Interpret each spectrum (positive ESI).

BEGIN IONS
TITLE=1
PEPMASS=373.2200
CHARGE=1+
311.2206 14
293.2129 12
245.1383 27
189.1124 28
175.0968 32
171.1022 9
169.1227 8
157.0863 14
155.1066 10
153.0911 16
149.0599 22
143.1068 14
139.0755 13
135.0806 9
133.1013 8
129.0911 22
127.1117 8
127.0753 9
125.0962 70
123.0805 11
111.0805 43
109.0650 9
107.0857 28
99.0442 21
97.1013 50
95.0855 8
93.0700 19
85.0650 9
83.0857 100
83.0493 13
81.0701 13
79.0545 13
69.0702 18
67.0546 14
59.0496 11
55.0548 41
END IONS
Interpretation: C19H33O7+; most likely C19H32O7 as [M+H]+. No structure assigned. Estimated probability 0.71. Observed at 2.8 min.
Peak formulas, by exact mass: m/z 55.0548 C4H7+; m/z 59.0496 C3H7O+; m/z 67.0546 C5H7+; m/z 69.0702 C5H9+; m/z 79.0545 C6H7+; m/z 81.0701 C6H9+; m/z 83.0493 C5H7O+; m/z 83.0857 C6H11+; m/z 85.0650 C5H9O+; m/z 93.0700 C7H9+; m/z 95.0855 C7H11+; m/z 97.1013 C7H13+; m/z 99.0442 C5H7O2+; m/z 107.0857 C8H11+; m/z 109.0650 C7H9O+; m/z 111.0805 C7H11O+; m/z 123.0805 C8H11O+; m/z 125.0962 C8H13O+; m/z 127.0753 C7H11O2+; m/z 127.1117 C8H15O+; m/z 129.0911 C7H13O2+; m/z 133.1013 C10H13+; m/z 135.0806 C9H11O+; m/z 139.0755 C8H11O2+; m/z 143.1068 C8H15O2+; m/z 149.0599 C9H9O2+; m/z 153.0911 C9H13O2+; m/z 155.1066 C9H15O2+; m/z 157.0863 C8H13O3+; m/z 169.1227 C10H17O2+; m/z 171.1022 C9H15O3+; m/z 175.0968 C8H15O4+ (C11H18O3 lost); m/z 189.1124 C9H17O4+ (C10H16O3 lost); m/z 245.1383 C12H21O5+ (C7H12O2 lost); m/z 293.2129 C18H29O3+ (CH4O4 lost); m/z 311.2206 C18H31O4+ (CH2O3 lost)

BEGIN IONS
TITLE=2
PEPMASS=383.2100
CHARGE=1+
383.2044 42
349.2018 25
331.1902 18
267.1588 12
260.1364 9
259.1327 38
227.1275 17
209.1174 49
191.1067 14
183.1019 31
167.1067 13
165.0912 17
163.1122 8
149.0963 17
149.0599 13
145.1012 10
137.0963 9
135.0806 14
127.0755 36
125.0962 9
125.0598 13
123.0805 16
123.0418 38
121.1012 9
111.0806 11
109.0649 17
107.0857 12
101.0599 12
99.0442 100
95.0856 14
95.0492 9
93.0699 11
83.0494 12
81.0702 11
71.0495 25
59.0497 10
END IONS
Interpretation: Fragments with one fitting formula: 163.1122 C11H15O+, 149.0963 C10H13O+, 145.1012 C11H13+, 137.0963 C9H13O+, 135.0806 C9H11O+, 127.0755 C7H11O2+, 125.0962 C8H13O+, 125.0598 C7H9O2+, 123.0805 C8H11O+, 121.1012 C9H13+, 111.0806 C7H11O+, 109.0649 C7H9O+, 107.0857 C8H11+, 101.0599 C5H9O2+, 99.0442 C5H7O2+, 95.0856 C7H11+, 95.0492 C6H7O+, 93.0699 C7H9+, 83.0494 C5H7O+, 81.0702 C6H9+, 71.0495 C4H7O+, 59.0497 C3H7O+. Observed at 2.8 min.

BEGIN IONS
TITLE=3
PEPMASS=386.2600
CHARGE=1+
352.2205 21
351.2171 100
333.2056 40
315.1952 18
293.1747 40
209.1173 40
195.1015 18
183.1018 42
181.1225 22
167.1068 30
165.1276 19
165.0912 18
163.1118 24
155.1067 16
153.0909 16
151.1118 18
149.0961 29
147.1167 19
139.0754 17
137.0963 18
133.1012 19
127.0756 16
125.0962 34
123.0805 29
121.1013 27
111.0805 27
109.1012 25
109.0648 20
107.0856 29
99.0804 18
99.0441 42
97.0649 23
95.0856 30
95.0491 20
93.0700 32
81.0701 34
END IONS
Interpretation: Fragments with one fitting formula: 165.1276 C11H17O+, 147.1167 C11H15+, 137.0963 C9H13O+, 133.1012 C10H13+, 127.0756 C7H11O2+, 125.0962 C8H13O+, 121.1013 C9H13+, 111.0805 C7H11O+, 109.1012 C8H13+, 109.0648 C7H9O+, 107.0856 C8H11+, 99.0441 C5H7O2+, 97.0649 C6H9O+, 95.0856 C7H11+, 93.0700 C7H9+, 81.0701 C6H9+. Observed at 2.9 min.

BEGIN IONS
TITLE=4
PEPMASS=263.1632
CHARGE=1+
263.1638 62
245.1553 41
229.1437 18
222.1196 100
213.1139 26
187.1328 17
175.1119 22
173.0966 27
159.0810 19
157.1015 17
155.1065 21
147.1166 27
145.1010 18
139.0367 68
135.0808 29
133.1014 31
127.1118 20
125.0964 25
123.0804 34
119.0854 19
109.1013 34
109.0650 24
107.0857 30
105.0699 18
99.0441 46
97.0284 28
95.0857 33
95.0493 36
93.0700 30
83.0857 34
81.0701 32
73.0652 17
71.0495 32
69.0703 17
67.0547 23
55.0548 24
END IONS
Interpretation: Tentative composition C16H23O3+. Estimated probability 0.78. Observed at 2.8 min.
Peak formulas, by exact mass: m/z 55.0548 C4H7+; m/z 67.0547 C5H7+ (C11H16O3 lost); m/z 69.0703 C5H9+ (C11H14O3 lost); m/z 71.0495 C4H7O+ (C12H16O2 lost); m/z 73.0652 C4H9O+ (C12H14O2 lost); m/z 81.0701 C6H9+ (C10H14O3 lost); m/z 83.0857 C6H11+ (C10H12O3 lost); m/z 93.0700 C7H9+ (C9H14O3 lost); m/z 95.0493 C6H7O+ (C10H16O2 lost); m/z 95.0857 C7H11+ (C9H12O3 lost); m/z 97.0284 C5H5O2+ (C11H18O lost); m/z 99.0441 C5H7O2+ (C11H16O lost); m/z 105.0699 C8H9+ (C8H14O3 lost); m/z 107.0857 C8H11+ (C8H12O3 lost); m/z 109.0650 C7H9O+ (C9H14O2 lost); m/z 109.1013 C8H13+ (C8H10O3 lost); m/z 119.0854 C9H11+ (C7H12O3 lost); m/z 123.0804 C8H11O+ (C8H12O2 lost); m/z 125.0964 C8H13O+ (C8H10O2 lost); m/z 127.1118 C8H15O+ (C8H8O2 lost); m/z 133.1014 C10H13+ (C6H10O3 lost); m/z 135.0808 C9H11O+ (C7H12O2 lost); m/z 145.1010 C11H13+ (C5H10O3 lost); m/z 147.1166 C11H15+ (C5H8O3 lost); m/z 155.1065 C9H15O2+ (C7H8O lost); m/z 157.1015 C12H13+ (C4H10O3 lost); m/z 159.0810 C11H11O+ (C5H12O2 lost); m/z 173.0966 C12H13O+ (C4H10O2 lost); m/z 175.1119 C12H15O+ (C4H8O2 lost); m/z 187.1328 C10H19O3+ (C6H4 lost); m/z 263.1638 C16H23O3+ (precursor)

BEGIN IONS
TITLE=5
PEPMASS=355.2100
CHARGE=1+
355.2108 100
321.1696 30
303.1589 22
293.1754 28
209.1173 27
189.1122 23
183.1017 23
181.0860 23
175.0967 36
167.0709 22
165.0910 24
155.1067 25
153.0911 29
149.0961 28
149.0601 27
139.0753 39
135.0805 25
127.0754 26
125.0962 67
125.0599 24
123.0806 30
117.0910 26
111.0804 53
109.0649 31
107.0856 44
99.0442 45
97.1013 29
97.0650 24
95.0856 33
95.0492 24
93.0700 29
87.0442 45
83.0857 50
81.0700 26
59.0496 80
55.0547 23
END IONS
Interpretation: Tentative composition C19H31O6+. Estimated probability 0.81. Observed at 2.8 min.
Peak formulas, by exact mass: m/z 55.0547 C4H7+; m/z 59.0496 C3H7O+; m/z 81.0700 C6H9+; m/z 83.0857 C6H11+; m/z 87.0442 C4H7O2+; m/z 93.0700 C7H9+; m/z 95.0492 C6H7O+; m/z 95.0856 C7H11+; m/z 97.0650 C6H9O+; m/z 97.1013 C7H13+; m/z 99.0442 C5H7O2+; m/z 107.0856 C8H11+; m/z 109.0649 C7H9O+; m/z 111.0804 C7H11O+; m/z 117.0910 C6H13O2+; m/z 123.0806 C8H11O+; m/z 125.0599 C7H9O2+; m/z 125.0962 C8H13O+; m/z 127.0754 C7H11O2+; m/z 135.0805 C9H11O+; m/z 139.0753 C8H11O2+; m/z 149.0601 C9H9O2+; m/z 149.0961 C10H13O+; m/z 153.0911 C9H13O2+; m/z 155.1067 C9H15O2+; m/z 165.0910 C10H13O2+ (C9H18O4 lost); m/z 167.0709 C9H11O3+ (C10H20O3 lost); m/z 175.0967 C8H15O4+ (C11H16O2 lost); m/z 181.0860 C10H13O3+ (C9H18O3 lost); m/z 183.1017 C10H15O3+ (C9H16O3 lost); m/z 189.1122 C9H17O4+ (C10H14O2 lost); m/z 209.1173 C12H17O3+ (C7H14O3 lost); m/z 293.1754 C17H25O4+ (C2H6O2 lost); m/z 303.1589 C18H23O4+ (CH8O2 lost); m/z 321.1696 C18H25O5+ (CH6O lost); m/z 355.2108 C19H31O6+ (precursor)

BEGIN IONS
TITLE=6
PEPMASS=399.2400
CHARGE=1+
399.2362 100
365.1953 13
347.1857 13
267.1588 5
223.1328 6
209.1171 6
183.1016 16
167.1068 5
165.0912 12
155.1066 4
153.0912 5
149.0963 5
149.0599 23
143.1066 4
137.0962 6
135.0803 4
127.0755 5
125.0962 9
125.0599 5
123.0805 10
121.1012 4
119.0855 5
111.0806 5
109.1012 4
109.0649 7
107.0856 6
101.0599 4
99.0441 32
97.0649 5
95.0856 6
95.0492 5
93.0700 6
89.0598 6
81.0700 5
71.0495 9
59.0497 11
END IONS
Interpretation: Tentative composition C21H35O7+. Estimated probability 0.57. Observed at 2.9 min.
Peak formulas, by exact mass: m/z 59.0497 C3H7O+; m/z 71.0495 C4H7O+; m/z 81.0700 C6H9+; m/z 89.0598 C4H9O2+; m/z 93.0700 C7H9+; m/z 95.0492 C6H7O+; m/z 95.0856 C7H11+; m/z 97.0649 C6H9O+; m/z 99.0441 C5H7O2+; m/z 101.0599 C5H9O2+; m/z 107.0856 C8H11+; m/z 109.0649 C7H9O+; m/z 109.1012 C8H13+; m/z 111.0806 C7H11O+; m/z 119.0855 C9H11+; m/z 121.1012 C9H13+; m/z 123.0805 C8H11O+; m/z 125.0599 C7H9O2+; m/z 125.0962 C8H13O+; m/z 127.0755 C7H11O2+; m/z 135.0803 C9H11O+; m/z 137.0962 C9H13O+; m/z 143.1066 C8H15O2+; m/z 149.0599 C9H9O2+; m/z 149.0963 C10H13O+; m/z 153.0912 C9H13O2+; m/z 155.1066 C9H15O2+; m/z 165.0912 C10H13O2+; m/z 167.1068 C10H15O2+; m/z 183.1016 C10H15O3+; m/z 209.1171 C12H17O3+ (C9H18O4 lost); m/z 223.1328 C13H19O3+ (C8H16O4 lost); m/z 267.1588 C15H23O4+ (C6H12O3 lost); m/z 347.1857 C20H27O5+ (CH8O2 lost); m/z 365.1953 C20H29O6+ (CH6O lost); m/z 399.2362 C21H35O7+ (precursor)
Chance of each structure for C21H34O7 [M+H]+: CCCCOCCOCCOCCOCCOCCOC(=O)c1ccccc1 46%; something else 54%

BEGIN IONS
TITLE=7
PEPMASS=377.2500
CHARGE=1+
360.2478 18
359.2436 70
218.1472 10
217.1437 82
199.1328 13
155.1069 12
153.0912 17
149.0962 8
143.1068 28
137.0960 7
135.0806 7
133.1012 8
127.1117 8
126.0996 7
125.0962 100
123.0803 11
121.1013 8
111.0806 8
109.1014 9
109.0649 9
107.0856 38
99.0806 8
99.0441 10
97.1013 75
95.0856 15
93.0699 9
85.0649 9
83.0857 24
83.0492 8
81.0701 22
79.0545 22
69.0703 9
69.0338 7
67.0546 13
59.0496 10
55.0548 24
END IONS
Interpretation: Fragments with one fitting formula: 155.1069 C9H15O2+, 149.0962 C10H13O+, 143.1068 C8H15O2+, 135.0806 C9H11O+, 133.1012 C10H13+, 125.0962 C8H13O+, 121.1013 C9H13+, 111.0806 C7H11O+, 109.1014 C8H13+, 109.0649 C7H9O+, 107.0856 C8H11+, 99.0806 C6H11O+, 99.0441 C5H7O2+, 97.1013 C7H13+, 95.0856 C7H11+, 93.0699 C7H9+, 85.0649 C5H9O+, 83.0857 C6H11+, 83.0492 C5H7O+, 81.0701 C6H9+, 79.0545 C6H7+, 69.0703 C5H9+, 69.0338 C4H5O+, 67.0546 C5H7+, 59.0496 C3H7O+, 55.0548 C4H7+. Observed at 2.9 min.

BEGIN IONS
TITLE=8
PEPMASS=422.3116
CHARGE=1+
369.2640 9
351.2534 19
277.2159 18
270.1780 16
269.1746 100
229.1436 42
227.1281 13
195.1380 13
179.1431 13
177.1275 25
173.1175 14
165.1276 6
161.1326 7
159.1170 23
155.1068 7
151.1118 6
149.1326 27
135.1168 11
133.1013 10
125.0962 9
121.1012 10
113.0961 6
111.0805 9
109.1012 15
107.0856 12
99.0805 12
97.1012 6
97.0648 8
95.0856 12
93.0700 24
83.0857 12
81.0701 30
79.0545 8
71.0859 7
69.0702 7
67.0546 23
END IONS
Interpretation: The ion is C21H44NO7+. Likely class: Fatty Acyls. Estimated probability 0.97. Observed at 2.8 min.
Peak formulas, by exact mass: m/z 67.0546 C5H7+; m/z 69.0702 C5H9+; m/z 71.0859 C5H11+; m/z 79.0545 C6H7+; m/z 81.0701 C6H9+; m/z 83.0857 C6H11+; m/z 93.0700 C7H9+; m/z 95.0856 C7H11+; m/z 97.0648 C6H9O+; m/z 97.1012 C7H13+; m/z 99.0805 C6H11O+; m/z 107.0856 C8H11+; m/z 109.1012 C8H13+; m/z 111.0805 C7H11O+; m/z 113.0961 C7H13O+; m/z 121.1012 C9H13+; m/z 125.0962 C8H13O+; m/z 133.1013 C10H13+; m/z 135.1168 C10H15+; m/z 149.1326 C11H17+; m/z 151.1118 C10H15O+; m/z 155.1068 C9H15O2+; m/z 159.1170 C12H15+; m/z 161.1326 C12H17+; m/z 165.1276 C11H17O+; m/z 173.1175 C9H17O3+; m/z 177.1275 C12H17O+; m/z 179.1431 C12H19O+; m/z 195.1380 C12H19O2+; m/z 227.1281 C12H19O4+ (C9H25NO3 lost); m/z 229.1436 C12H21O4+ (C9H23NO3 lost); m/z 277.2159 C18H29O2+ (C3H15NO5 lost); m/z 351.2534 C21H35O4+ (H9NO3 lost); m/z 369.2640 C21H37O5+ (2 H2O + NH3 lost)

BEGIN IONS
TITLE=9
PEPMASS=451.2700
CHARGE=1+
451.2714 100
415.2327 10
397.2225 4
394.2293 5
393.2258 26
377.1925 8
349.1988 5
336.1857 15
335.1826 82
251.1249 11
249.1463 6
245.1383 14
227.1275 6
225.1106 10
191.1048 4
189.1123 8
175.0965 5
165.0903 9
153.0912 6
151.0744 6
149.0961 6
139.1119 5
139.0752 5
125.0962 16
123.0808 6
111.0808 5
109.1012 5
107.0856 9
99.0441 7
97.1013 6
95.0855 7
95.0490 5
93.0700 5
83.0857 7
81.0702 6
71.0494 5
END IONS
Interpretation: Tentative composition C25H39O7+. This scan alone may not settle the call. Observed at 2.9 min.

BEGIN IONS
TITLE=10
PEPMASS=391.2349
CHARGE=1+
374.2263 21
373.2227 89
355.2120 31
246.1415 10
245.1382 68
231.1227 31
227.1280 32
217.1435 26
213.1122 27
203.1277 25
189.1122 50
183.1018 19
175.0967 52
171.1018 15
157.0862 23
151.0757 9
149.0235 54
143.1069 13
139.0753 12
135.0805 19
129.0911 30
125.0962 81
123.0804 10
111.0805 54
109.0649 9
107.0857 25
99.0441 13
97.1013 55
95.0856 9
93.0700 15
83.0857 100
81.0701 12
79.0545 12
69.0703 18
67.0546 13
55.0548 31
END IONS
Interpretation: Tentative composition C19H35O8+. Observed at 2.8 min.
Peak formulas, by exact mass: m/z 55.0548 C4H7+; m/z 67.0546 C5H7+; m/z 69.0703 C5H9+; m/z 79.0545 C6H7+; m/z 81.0701 C6H9+; m/z 83.0857 C6H11+; m/z 93.0700 C7H9+; m/z 95.0856 C7H11+; m/z 97.1013 C7H13+; m/z 99.0441 C5H7O2+; m/z 107.0857 C8H11+; m/z 109.0649 C7H9O+; m/z 111.0805 C7H11O+; m/z 123.0804 C8H11O+; m/z 125.0962 C8H13O+; m/z 129.0911 C7H13O2+; m/z 135.0805 C9H11O+; m/z 139.0753 C8H11O2+; m/z 143.1069 C8H15O2+; m/z 149.0235 C8H5O3+; m/z 151.0757 C9H11O2+; m/z 157.0862 C8H13O3+; m/z 171.1018 C9H15O3+; m/z 175.0967 C8H15O4+; m/z 183.1018 C10H15O3+; m/z 189.1122 C9H17O4+; m/z 203.1277 C10H19O4+ (C9H16O4 lost); m/z 213.1122 C11H17O4+ (C8H18O4 lost); m/z 217.1435 C11H21O4+ (C8H14O4 lost); m/z 227.1280 C12H19O4+ (C7H16O4 lost); m/z 231.1227 C11H19O5+ (C8H16O3 lost); m/z 245.1382 C12H21O5+ (C7H14O3 lost); m/z 355.2120 C19H31O6+ (2 H2O lost); m/z 373.2227 C19H33O7+ (H2O lost)

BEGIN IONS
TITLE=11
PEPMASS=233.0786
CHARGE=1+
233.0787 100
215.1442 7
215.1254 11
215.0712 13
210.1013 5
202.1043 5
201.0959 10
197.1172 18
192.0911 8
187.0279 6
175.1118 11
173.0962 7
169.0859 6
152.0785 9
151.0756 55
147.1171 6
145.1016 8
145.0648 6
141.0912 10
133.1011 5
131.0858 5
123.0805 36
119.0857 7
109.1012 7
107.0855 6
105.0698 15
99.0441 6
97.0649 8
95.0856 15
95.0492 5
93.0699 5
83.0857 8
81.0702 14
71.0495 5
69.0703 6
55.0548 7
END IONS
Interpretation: C11H14NaO4+; most likely C11H14O4 as [M+Na]+. No structure assigned. Estimated probability 0.77. Observed at 2.8 min.
Peak formulas, by exact mass: m/z 55.0548 C4H7+ (C7H7NaO4 lost); m/z 69.0703 C5H9+ (C6H5NaO4 lost); m/z 71.0495 C4H7O+ (C7H7NaO3 lost); m/z 81.0702 C6H9+ (C5H5NaO4 lost); m/z 83.0857 C6H11+ (C5H3NaO4 lost); m/z 93.0699 C7H9+ (C4H5NaO4 lost); m/z 95.0492 C6H7O+ (C5H7NaO3 lost); m/z 95.0856 C7H11+ (C4H3NaO4 lost); m/z 97.0649 C6H9O+ (C5H5NaO3 lost); m/z 99.0441 C5H7O2+ (C6H7NaO2 lost); m/z 105.0698 C8H9+ (C3H5NaO4 lost); m/z 107.0855 C8H11+ (C3H3NaO4 lost); m/z 109.1012 C8H13+ (C3HNaO4 lost); m/z 119.0857 C9H11+ (C2H3NaO4 lost); m/z 123.0805 C8H11O+ (C3H3NaO3 lost); m/z 131.0858 C10H11+ (CH3NaO4 lost); m/z 141.0912 C8H13O2+ (C3HNaO2 lost); m/z 145.0648 C10H9O+ (CH5NaO3 lost); m/z 151.0756 C9H11O2+ (C2H3NaO2 lost); m/z 169.0859 C9H13O3+ (C2HNaO lost); m/z 233.0787 C11H14NaO4+ (precursor)
Chance of each structure for C11H14O4 [M+Na]+: COc1ccc(CCC(=O)O)cc1OC 14%; something else 86%

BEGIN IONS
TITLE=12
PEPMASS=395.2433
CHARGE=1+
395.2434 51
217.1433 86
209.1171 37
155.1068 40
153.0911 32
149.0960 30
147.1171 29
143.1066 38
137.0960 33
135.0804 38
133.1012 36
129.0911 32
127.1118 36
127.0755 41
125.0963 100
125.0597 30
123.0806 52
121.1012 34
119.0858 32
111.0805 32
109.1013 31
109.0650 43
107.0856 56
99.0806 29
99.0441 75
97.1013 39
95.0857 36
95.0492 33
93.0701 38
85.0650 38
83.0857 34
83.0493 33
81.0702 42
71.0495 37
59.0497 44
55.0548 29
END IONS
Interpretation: Tentative composition C22H35O6+. Estimated probability 0.67. Observed at 2.8 min.
Peak formulas, by exact mass: m/z 55.0548 C4H7+; m/z 59.0497 C3H7O+; m/z 71.0495 C4H7O+; m/z 81.0702 C6H9+; m/z 83.0493 C5H7O+; m/z 83.0857 C6H11+; m/z 85.0650 C5H9O+; m/z 93.0701 C7H9+; m/z 95.0492 C6H7O+; m/z 95.0857 C7H11+; m/z 97.1013 C7H13+; m/z 99.0441 C5H7O2+; m/z 99.0806 C6H11O+; m/z 107.0856 C8H11+; m/z 109.0650 C7H9O+; m/z 109.1013 C8H13+; m/z 111.0805 C7H11O+; m/z 119.0858 C9H11+; m/z 121.1012 C9H13+; m/z 123.0806 C8H11O+; m/z 125.0597 C7H9O2+; m/z 125.0963 C8H13O+; m/z 127.0755 C7H11O2+; m/z 127.1118 C8H15O+; m/z 129.0911 C7H13O2+; m/z 133.1012 C10H13+; m/z 135.0804 C9H11O+; m/z 137.0960 C9H13O+; m/z 143.1066 C8H15O2+; m/z 147.1171 C11H15+; m/z 149.0960 C10H13O+; m/z 153.0911 C9H13O2+; m/z 155.1068 C9H15O2+; m/z 209.1171 C12H17O3+ (C10H18O3 lost); m/z 217.1433 C11H21O4+ (C11H14O2 lost); m/z 395.2434 C22H35O6+ (precursor)
Chance of each structure for C22H34O6 [M+H]+: CC1(C)OC2(CCC(C)(C3CCC(C4(C)CCC(=O)O4)O3)O2)C2(C)CCC1O2 22%; something else 78%

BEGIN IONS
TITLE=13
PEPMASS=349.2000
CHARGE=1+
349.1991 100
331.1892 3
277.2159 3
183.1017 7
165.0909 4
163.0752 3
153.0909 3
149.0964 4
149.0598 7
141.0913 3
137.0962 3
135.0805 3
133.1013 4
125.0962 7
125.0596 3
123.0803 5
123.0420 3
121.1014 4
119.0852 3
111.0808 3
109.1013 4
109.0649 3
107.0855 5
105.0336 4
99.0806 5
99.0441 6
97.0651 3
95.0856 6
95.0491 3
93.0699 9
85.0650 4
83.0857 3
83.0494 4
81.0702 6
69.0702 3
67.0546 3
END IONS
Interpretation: Tentative composition C20H29O5+. This scan alone may not settle the call. Estimated probability 0.83. Observed at 2.9 min.
Peak formulas, by exact mass: m/z 67.0546 C5H7+; m/z 69.0702 C5H9+; m/z 81.0702 C6H9+; m/z 83.0494 C5H7O+; m/z 83.0857 C6H11+; m/z 85.0650 C5H9O+; m/z 93.0699 C7H9+; m/z 95.0491 C6H7O+; m/z 95.0856 C7H11+; m/z 97.0651 C6H9O+; m/z 99.0441 C5H7O2+; m/z 99.0806 C6H11O+; m/z 105.0336 C7H5O+; m/z 107.0855 C8H11+; m/z 109.0649 C7H9O+; m/z 109.1013 C8H13+; m/z 111.0808 C7H11O+; m/z 119.0852 C9H11+; m/z 121.1014 C9H13+; m/z 123.0803 C8H11O+; m/z 125.0596 C7H9O2+; m/z 125.0962 C8H13O+; m/z 133.1013 C10H13+; m/z 135.0805 C9H11O+; m/z 137.0962 C9H13O+; m/z 141.0913 C8H13O2+; m/z 149.0598 C9H9O2+; m/z 149.0964 C10H13O+; m/z 153.0909 C9H13O2+ (C11H16O3 lost); m/z 163.0752 C10H11O2+ (C10H18O3 lost); m/z 165.0909 C10H13O2+ (C10H16O3 lost); m/z 183.1017 C10H15O3+ (C10H14O2 lost); m/z 277.2159 C18H29O2+ (C2O3 lost); m/z 331.1892 C20H27O4+ (H2O lost); m/z 349.1991 C20H29O5+ (precursor)

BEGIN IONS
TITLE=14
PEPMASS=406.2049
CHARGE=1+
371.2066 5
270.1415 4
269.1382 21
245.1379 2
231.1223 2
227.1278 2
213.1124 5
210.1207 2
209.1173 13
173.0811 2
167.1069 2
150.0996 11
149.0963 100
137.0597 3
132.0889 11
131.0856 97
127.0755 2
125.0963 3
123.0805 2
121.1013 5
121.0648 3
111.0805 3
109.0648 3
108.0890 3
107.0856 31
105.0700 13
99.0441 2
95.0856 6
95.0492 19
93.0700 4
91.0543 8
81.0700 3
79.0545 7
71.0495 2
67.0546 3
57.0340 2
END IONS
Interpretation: Tentative composition C18H32NO9+. This scan alone may not settle the call. Estimated probability 0.65. Observed at 2.9 min.
Peak formulas, by exact mass: m/z 79.0545 C6H7+; m/z 91.0543 C7H7+; m/z 93.0700 C7H9+; m/z 95.0492 C6H7O+; m/z 95.0856 C7H11+; m/z 105.0700 C8H9+; m/z 107.0856 C8H11+; m/z 121.1013 C9H13+; m/z 131.0856 C10H11+; m/z 149.0963 C10H13O+; m/z 209.1173 C12H17O3+ (C6H15NO6 lost); m/z 213.1124 C11H17O4+ (C7H15NO5 lost); m/z 269.1382 C14H21O5+ (C4H11NO4 lost)

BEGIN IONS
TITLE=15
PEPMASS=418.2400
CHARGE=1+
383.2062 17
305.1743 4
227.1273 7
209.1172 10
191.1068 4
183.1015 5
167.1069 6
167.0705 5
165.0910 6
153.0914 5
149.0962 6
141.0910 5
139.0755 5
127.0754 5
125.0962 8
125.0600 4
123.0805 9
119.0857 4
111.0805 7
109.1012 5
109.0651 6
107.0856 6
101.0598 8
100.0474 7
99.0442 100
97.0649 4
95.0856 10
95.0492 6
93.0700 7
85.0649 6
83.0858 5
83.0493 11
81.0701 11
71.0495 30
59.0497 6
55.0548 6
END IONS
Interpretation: Tentative composition C24H36NO3S+. Another ion of the same compound would help confirm this. Estimated probability 0.75. Observed at 2.8 min.
Peak formulas, by exact mass: m/z 55.0548 C4H7+; m/z 59.0497 C3H7O+; m/z 71.0495 C4H7O+; m/z 81.0701 C6H9+; m/z 83.0493 C5H7O+; m/z 83.0858 C6H11+; m/z 85.0649 C5H9O+; m/z 93.0700 C7H9+; m/z 95.0492 C6H7O+; m/z 95.0856 C7H11+; m/z 97.0649 C6H9O+; m/z 99.0442 C5H7O2+; m/z 101.0598 C5H9O2+; m/z 107.0856 C8H11+; m/z 109.0651 C7H9O+; m/z 109.1012 C8H13+; m/z 111.0805 C7H11O+; m/z 119.0857 C9H11+; m/z 123.0805 C8H11O+; m/z 125.0962 C8H13O+; m/z 127.0754 C7H11O2+; m/z 139.0755 C8H11O2+; m/z 141.0910 C8H13O2+; m/z 149.0962 C10H13O+; m/z 153.0914 C9H13O2+; m/z 165.0910 C10H13O2+; m/z 167.0705 C9H11O3+; m/z 167.1069 C10H15O2+; m/z 183.1015 C10H15O3+; m/z 191.1068 C12H15O2+; m/z 209.1172 C12H17O3+; m/z 383.2062 C24H31O2S+ (H2O + NH3 lost)

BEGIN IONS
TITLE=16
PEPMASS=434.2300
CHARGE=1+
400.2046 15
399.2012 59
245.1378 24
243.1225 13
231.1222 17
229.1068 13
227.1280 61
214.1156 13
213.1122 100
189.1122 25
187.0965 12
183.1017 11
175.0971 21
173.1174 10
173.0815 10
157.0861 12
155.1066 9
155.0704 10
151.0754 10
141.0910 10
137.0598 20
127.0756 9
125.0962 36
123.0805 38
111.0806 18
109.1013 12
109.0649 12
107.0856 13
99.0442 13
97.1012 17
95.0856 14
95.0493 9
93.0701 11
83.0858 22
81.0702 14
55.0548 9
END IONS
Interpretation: Fragments with one fitting formula: 157.0861 C8H13O3+, 155.0704 C8H11O3+, 127.0756 C7H11O2+, 125.0962 C8H13O+, 111.0806 C7H11O+, 109.1013 C8H13+, 109.0649 C7H9O+, 107.0856 C8H11+, 99.0442 C5H7O2+, 97.1012 C7H13+, 95.0856 C7H11+, 95.0493 C6H7O+, 93.0701 C7H9+, 83.0858 C6H11+, 81.0702 C6H9+, 55.0548 C4H7+. Observed at 2.8 min.

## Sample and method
Species: Homo sapiens
MS platform: Q Exactive
Material: oral cavity swab
Extract: ethanol-water (9:1)
Time: day 6
Method: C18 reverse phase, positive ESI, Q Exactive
Keywords: SEED, untargeted metabolomics, fecal
